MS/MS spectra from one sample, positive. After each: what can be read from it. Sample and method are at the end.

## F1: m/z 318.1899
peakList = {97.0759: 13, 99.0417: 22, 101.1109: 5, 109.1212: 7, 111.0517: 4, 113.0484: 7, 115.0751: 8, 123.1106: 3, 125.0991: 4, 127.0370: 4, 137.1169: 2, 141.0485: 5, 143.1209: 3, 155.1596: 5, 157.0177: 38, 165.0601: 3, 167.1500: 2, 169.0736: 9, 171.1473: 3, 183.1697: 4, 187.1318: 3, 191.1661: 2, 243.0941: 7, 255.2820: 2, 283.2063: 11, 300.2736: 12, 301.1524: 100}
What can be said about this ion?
The ion is C15H28NO6+. A better scan would help confirm this. Eluted at 10.8 min.

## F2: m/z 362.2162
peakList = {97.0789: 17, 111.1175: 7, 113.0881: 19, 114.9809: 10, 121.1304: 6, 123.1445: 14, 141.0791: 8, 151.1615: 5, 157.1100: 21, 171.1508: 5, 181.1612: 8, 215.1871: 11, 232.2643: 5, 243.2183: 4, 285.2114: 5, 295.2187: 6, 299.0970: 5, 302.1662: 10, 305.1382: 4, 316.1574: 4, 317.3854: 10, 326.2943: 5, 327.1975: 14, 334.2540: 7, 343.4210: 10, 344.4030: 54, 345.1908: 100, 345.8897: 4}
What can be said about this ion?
The ion is C17H32NO7+. A better scan would help confirm this. Eluted at 11.7 min.

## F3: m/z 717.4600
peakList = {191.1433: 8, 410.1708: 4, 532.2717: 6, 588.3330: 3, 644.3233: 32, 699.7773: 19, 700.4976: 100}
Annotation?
Ion formula probably C42H61N4O6+. A better scan would help confirm this. Much of the strong signal is not assigned to this ion. Eluted at 10.9 min.

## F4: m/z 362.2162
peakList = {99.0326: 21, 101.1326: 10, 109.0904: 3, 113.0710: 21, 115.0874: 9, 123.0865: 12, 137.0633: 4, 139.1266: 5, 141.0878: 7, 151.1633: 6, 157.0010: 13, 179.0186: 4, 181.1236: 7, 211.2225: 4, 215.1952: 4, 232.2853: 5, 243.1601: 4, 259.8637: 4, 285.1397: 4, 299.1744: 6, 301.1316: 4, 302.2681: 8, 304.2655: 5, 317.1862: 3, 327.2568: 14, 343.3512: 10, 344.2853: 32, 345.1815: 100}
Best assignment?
The ion is C17H32NO7+. A better scan would help confirm this. Eluted at 10.4 min.

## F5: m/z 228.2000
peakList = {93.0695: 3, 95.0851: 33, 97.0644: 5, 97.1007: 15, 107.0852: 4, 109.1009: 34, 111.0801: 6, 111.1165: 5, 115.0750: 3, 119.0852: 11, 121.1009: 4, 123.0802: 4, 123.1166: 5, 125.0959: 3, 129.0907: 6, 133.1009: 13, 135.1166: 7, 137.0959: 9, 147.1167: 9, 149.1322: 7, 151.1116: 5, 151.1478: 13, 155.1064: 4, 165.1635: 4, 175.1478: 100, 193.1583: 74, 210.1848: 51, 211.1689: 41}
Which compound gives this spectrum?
No formula scored well. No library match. Eluted at 10.4 min.

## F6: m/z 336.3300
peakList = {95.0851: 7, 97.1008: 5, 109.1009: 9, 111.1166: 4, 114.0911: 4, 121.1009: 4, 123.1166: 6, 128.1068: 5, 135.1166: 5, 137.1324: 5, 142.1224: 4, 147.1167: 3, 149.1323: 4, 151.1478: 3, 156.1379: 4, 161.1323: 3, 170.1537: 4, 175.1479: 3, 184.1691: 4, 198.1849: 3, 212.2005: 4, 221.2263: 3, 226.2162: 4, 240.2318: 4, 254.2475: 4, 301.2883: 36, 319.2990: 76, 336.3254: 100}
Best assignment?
Small ions: 135.1166 C10H15+, 128.1068 C7H14NO+, 123.1166 C9H15+, 121.1009 C9H13+, 109.1009 C8H13+, 97.1008 C7H13+, 95.0851 C7H11+. No formula scored well. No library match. Eluted at 12.1 min.

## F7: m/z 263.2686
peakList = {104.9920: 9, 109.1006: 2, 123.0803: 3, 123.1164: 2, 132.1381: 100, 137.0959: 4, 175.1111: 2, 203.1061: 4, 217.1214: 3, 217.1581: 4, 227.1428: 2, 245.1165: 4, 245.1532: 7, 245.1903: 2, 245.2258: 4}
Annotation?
Ion formula probably C14H35N2O2+. Eluted at 11.3 min.
Peak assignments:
132.1381 C7H18NO+ loss of C7H17NO

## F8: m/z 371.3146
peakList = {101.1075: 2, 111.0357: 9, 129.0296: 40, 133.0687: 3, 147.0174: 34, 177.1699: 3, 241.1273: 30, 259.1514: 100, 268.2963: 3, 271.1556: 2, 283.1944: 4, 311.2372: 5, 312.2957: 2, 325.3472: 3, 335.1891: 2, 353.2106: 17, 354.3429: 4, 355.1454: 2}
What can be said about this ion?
The ion is C22H43O4+. A better scan would help confirm this. Much of the strong signal is not assigned to this ion. Eluted at 12.0 min.

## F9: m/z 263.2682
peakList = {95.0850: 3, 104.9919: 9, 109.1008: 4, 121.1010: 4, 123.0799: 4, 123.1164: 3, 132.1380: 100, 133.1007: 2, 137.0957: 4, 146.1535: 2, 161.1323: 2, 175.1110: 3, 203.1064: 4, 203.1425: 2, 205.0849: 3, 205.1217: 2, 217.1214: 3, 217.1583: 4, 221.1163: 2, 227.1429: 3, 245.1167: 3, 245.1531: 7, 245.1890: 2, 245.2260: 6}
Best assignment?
Ion formula probably C14H35N2O2+. Eluted at 10.8 min.
Peak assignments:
109.1008 C8H13+ loss of C6H22N2O2
132.1380 C7H18NO+ loss of C7H17NO

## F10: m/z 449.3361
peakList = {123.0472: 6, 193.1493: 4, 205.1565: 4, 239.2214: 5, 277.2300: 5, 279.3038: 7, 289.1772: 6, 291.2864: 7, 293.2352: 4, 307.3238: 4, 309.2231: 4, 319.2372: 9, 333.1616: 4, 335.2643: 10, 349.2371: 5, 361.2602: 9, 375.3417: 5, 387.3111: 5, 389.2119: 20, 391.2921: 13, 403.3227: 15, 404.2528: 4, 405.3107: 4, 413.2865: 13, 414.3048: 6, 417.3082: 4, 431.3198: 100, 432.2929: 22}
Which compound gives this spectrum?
Ion formula probably C26H45N2O4+. Eluted at 11.7 min.

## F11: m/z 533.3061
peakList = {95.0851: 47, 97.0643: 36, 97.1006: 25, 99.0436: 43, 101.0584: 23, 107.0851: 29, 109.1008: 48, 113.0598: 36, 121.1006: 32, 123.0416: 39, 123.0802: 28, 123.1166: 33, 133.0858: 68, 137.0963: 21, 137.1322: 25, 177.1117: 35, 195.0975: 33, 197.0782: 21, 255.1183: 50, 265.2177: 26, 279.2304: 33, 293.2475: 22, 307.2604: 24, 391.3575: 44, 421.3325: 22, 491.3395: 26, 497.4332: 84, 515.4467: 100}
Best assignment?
Small ions: 137.1322 C10H17+, 137.0963 C9H13O+, 133.0858 C6H13O3+, 123.1166 C9H15+, 123.0802 C8H11O+, 121.1006 C9H13+, 113.0598 C6H9O2+, 109.1008 C8H13+, 107.0851 C8H11+, 99.0436 C5H7O2+, 97.1006 C7H13+, 97.0643 C6H9O+, 95.0851 C7H11+. Possible markers: 133.0858 (polyethylene glycol unit). No formula scored well. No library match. Eluted at 11.7 min.

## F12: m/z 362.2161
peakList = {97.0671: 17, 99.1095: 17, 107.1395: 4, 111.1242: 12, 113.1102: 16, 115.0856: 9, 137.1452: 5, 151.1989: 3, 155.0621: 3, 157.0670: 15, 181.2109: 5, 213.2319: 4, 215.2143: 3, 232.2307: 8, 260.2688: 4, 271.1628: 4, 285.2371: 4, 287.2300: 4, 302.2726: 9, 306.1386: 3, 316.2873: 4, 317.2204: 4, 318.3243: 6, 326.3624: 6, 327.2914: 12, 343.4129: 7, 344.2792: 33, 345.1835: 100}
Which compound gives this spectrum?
The ion is C17H32NO7+. A better scan would help confirm this. Much of the strong signal is not assigned to this ion. Eluted at 10.8 min.

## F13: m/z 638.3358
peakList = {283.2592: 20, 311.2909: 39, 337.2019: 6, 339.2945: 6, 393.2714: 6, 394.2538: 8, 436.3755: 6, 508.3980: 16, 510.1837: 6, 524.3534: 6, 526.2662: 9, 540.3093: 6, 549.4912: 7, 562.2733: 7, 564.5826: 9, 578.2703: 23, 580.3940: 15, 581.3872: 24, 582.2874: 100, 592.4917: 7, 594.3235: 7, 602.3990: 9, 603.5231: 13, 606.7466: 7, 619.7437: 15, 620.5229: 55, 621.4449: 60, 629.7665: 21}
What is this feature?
Ion formula probably C33H54NO7P2+. This ion alone may not settle the call. Eluted at 12.3 min.

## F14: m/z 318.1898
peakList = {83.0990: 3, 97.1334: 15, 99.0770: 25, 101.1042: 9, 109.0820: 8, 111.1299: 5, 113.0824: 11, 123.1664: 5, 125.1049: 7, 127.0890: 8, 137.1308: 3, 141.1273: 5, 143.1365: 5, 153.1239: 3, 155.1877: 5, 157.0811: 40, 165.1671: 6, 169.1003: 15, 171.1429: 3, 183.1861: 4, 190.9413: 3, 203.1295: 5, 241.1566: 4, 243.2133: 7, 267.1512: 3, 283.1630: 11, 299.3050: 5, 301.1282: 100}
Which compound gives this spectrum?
Ion formula probably C15H28NO6+. A better scan would help confirm this. Much of the strong signal is not assigned to this ion. Eluted at 11.9 min.

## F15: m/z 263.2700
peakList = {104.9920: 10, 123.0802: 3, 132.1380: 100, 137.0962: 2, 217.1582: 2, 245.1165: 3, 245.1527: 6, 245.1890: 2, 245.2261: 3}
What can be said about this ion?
Ion formula probably C14H35N2O2+. Eluted at 11.7 min.
Peak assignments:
132.1380 C7H18NO+ loss of C7H17NO

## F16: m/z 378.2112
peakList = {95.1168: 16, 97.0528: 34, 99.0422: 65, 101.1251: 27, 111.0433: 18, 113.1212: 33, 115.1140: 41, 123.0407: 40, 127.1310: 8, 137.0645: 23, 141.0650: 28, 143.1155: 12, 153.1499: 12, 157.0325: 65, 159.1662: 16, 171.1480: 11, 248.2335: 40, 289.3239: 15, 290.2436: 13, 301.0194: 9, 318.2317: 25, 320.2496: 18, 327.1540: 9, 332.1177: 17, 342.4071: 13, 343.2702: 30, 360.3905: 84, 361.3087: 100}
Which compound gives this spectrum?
Small ions: 141.0650 C6H9N2O2+. No formula scored well. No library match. Eluted at 12.0 min.

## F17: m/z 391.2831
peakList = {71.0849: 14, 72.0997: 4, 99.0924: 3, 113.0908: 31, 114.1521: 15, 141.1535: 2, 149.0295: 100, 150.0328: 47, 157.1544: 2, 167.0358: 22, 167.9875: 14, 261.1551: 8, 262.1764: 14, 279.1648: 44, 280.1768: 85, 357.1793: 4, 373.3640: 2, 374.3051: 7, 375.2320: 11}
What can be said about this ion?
Likely formula C24H38O4 ([M+H]+, ion C24H39O4+). Much of the strong signal is not assigned to this ion. Eluted at 11.8 min.

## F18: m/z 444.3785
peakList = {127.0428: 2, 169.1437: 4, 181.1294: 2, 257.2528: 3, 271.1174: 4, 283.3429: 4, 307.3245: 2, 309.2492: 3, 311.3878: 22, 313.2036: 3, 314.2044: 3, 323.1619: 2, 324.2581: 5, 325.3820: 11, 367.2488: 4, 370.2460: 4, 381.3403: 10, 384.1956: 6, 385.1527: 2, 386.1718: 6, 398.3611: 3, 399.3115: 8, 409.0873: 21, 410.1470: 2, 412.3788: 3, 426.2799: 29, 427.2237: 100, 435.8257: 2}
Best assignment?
Reads as siloxane background ion. A better scan would help confirm this. Eluted at 10.4 min.

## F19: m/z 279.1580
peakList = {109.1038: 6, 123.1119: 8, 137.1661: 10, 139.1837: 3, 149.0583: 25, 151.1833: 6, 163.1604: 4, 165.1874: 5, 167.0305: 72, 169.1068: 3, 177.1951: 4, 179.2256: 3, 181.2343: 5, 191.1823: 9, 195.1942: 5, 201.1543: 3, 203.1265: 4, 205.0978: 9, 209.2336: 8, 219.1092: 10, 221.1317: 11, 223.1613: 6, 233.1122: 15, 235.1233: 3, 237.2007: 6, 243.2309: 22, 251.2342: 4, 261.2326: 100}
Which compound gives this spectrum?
The ion is C16H23O4+. A better scan would help confirm this. Much of the strong signal is not assigned to this ion. Eluted at 11.8 min.

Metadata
Sample origin: Homo sapiens
MS platform: LTQ Velos ETD
Method: LC-MS/MS lipidomics, positive mode
Material: blood plasma
Project: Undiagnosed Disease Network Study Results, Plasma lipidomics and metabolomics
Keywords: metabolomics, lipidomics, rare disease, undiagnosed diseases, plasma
